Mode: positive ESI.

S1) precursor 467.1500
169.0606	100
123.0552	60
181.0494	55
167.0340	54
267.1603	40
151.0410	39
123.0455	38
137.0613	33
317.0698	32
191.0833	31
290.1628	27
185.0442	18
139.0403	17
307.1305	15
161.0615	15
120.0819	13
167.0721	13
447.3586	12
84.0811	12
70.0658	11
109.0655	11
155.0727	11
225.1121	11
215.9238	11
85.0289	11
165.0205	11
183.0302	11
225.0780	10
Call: Low-mass fragments fit 120.0819 C8H10N+, 85.0289 C4H5O2+, 84.0811 C5H10N+, 70.0658 C4H8N+. Formula: undetermined. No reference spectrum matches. tR 2.2 min.

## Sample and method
Sample origin: Homo sapiens
Acquired on: Q Exactive
Preparation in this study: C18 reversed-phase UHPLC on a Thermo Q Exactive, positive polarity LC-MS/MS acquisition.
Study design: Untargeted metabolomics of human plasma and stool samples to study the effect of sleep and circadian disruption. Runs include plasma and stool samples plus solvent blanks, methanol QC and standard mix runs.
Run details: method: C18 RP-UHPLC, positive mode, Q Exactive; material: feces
Study: ONR HumanStudy
Keywords: Sleep
